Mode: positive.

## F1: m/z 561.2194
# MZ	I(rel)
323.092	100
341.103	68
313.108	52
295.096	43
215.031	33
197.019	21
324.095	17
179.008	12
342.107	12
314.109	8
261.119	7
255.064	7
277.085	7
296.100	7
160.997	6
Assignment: Formula candidates: C26H33N4O10+ (100% of fragment height). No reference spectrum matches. Elutes at 4.6 min.

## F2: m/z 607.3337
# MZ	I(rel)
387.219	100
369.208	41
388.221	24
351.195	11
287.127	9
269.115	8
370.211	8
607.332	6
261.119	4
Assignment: Formula candidates: C33H53O6P2+ (95% of fragment height). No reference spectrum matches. Elutes at 4.7 min.

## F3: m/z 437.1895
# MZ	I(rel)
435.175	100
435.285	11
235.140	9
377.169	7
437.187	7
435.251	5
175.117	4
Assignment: Formula candidates: C25H29N2O3S+ (78% of fragment height). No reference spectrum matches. Elutes at 4.7 min.

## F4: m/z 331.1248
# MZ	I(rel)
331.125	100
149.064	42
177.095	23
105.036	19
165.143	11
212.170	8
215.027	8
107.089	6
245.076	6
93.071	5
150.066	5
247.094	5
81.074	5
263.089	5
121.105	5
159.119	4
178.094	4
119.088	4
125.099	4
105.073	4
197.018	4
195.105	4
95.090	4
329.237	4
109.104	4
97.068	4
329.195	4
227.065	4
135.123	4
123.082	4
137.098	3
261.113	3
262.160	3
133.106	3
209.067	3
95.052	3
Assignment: Small ions: 93.071 C7H9+. No confident formula. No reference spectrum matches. Elutes at 4.8 min.

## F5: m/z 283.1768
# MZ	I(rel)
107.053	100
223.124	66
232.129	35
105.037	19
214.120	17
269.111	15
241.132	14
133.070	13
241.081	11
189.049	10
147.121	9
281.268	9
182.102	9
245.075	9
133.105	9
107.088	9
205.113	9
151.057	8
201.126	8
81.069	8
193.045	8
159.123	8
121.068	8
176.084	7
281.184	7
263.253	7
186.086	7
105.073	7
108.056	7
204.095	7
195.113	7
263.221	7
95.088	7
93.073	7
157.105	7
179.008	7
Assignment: Losses from the precursor: C3H6 to 241.132. No confident formula. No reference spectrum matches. Elutes at 4.9 min.

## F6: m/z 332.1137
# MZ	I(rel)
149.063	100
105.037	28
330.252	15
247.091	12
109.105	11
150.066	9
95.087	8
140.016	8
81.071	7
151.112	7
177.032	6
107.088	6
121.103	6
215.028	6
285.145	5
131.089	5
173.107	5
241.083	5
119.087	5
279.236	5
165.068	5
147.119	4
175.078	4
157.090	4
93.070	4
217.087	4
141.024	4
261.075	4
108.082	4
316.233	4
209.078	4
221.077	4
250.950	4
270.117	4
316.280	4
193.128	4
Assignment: Small ions: 121.103 C9H13+, 95.087 C7H11+, 81.071 C6H9+. No confident formula. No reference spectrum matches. Elutes at 5.0 min.

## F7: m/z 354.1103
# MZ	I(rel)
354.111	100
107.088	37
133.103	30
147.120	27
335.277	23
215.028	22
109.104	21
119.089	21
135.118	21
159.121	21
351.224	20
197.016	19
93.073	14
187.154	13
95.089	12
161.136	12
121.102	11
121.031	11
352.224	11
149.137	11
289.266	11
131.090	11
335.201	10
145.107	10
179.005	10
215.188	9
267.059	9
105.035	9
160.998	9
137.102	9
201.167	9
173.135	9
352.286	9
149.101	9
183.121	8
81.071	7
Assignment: Small ions: 135.118 C10H15+, 121.102 C9H13+, 81.071 C6H9+. Formula candidates: C16H21FN3OS2+ (59% of fragment height). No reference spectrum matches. Elutes at 5.1 min.

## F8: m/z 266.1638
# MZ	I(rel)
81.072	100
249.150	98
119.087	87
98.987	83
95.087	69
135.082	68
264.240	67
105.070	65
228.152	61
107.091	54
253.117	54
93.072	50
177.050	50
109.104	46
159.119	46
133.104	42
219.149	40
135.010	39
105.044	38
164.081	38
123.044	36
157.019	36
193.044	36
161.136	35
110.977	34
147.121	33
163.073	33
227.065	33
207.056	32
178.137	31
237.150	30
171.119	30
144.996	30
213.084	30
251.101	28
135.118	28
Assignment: Small ions: 135.118 C10H15+, 95.087 C7H11+, 93.072 C7H9+, 81.072 C6H9+. No confident formula. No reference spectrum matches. Elutes at 5.3 min.

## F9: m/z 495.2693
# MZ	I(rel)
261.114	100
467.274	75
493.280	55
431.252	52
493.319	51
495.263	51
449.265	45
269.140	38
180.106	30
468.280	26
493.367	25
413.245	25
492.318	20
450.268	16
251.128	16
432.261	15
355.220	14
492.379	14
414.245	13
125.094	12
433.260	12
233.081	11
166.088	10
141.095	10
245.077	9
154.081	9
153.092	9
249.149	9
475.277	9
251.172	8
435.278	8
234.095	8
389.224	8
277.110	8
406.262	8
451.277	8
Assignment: Losses from the precursor: CO to 467.274, CH2O2 to 449.265, CH2O2 + H2O to 431.252. No confident formula. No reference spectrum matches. Elutes at 5.4 min.

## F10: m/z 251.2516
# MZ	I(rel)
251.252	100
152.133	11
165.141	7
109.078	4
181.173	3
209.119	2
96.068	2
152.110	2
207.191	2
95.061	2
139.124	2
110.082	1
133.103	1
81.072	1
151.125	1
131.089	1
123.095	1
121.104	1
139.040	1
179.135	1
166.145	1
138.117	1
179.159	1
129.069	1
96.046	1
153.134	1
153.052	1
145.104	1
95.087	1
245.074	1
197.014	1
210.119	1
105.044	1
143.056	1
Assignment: Small ions: 165.141 C10H17N2+, 151.125 C9H15N2+, 139.124 C8H15N2+, 95.087 C7H11+, 95.061 C5H7N2+, 81.072 C6H9+. No confident formula. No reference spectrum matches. Elutes at 5.5 min.

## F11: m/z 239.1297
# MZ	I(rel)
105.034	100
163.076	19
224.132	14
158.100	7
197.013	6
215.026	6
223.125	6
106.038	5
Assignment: Formula candidates: C13H19O4+ (45% of fragment height). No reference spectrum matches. Elutes at 5.7 min.

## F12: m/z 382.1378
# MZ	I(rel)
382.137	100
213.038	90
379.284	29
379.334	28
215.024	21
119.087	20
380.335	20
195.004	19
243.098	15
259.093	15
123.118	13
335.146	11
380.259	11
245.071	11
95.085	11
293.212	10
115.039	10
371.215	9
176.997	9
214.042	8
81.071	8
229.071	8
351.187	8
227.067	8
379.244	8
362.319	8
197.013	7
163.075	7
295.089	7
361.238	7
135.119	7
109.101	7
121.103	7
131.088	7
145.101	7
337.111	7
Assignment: Small ions: 135.119 C10H15+, 123.118 C9H15+, 121.103 C9H13+, 81.071 C6H9+. No confident formula. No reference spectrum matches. Elutes at 5.8 min.

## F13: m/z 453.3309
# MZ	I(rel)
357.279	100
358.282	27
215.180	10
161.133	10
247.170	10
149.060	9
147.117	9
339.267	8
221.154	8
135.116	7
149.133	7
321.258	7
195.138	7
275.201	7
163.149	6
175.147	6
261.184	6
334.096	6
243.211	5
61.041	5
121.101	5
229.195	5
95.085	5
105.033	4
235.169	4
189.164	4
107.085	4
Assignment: Formula candidates: C25H45N2O5+ (96% of fragment height). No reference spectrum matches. Elutes at 6.0 min.

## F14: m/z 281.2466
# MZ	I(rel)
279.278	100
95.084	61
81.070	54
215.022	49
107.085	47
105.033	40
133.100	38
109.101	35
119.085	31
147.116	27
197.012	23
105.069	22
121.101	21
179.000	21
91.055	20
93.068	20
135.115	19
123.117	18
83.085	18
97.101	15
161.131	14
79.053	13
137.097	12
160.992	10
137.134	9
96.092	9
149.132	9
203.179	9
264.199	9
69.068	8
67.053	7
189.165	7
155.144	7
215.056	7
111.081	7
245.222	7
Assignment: The ion is C18H33O2+. (p = 0.91). Elutes at 6.1 min.
Fragment ions: 203.179 C15H23+ (C3H10O2 lost); 155.144 C10H19O+; 149.132 C11H17+; 147.116 C11H15+; 137.134 C10H17+; 137.097 C9H13O+; 133.100 C10H13+; 123.117 C9H15+; 121.101 C9H13+; 119.085 C9H11+; 111.081 C7H11O+; 109.101 C8H13+; 107.085 C8H11+; 105.069 C8H9+; 97.101 C7H13+; 95.084 C7H11+; 91.055 C7H7+; 83.085 C6H11+; 81.070 C6H9+; 79.053 C6H7+; 69.068 C5H9+; 67.053 C5H7+

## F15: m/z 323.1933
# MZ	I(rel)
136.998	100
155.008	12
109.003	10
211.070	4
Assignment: Formula candidates: C17H27N2O4+ (79% of fragment height). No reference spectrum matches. Elutes at 6.5 min.

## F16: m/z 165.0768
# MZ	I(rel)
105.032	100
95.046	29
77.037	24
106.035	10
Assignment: Formula candidates: C7H9N4O+ (56% of fragment height). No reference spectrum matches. Elutes at 6.8 min.

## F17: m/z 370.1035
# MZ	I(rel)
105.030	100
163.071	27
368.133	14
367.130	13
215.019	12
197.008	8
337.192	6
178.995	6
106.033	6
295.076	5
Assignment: Formula candidates: C16H18F2N3O3S+ (76% of fragment height). The first would be C16H17F2N3O3S as [M+H]+. If C16H18F2N3O3S+: assigned ions: 163.071 C6H12FN2S+, 105.030 C2H5N2O3+. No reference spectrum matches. Elutes at 6.8 min.

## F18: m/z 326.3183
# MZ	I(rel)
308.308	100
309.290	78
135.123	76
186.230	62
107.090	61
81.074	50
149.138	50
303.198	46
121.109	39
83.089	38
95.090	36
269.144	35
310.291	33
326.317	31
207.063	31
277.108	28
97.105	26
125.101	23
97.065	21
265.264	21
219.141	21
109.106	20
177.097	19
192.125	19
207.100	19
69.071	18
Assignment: Losses from the precursor: NH3 to 309.290, H2O to 308.308. Small ions: 69.071 C5H9+. No confident formula. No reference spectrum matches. Elutes at 7.7 min.

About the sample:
Source: Homo sapiens
Mass spectrometer: impact
Material: feces
Clinical group: healthy
Extract: methanol-water (1:1)
Method: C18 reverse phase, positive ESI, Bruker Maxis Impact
Study: SEED Grants - - Fecal
Keywords: GNPS, SEED Grants, Metabolomics, Fecal
Accession: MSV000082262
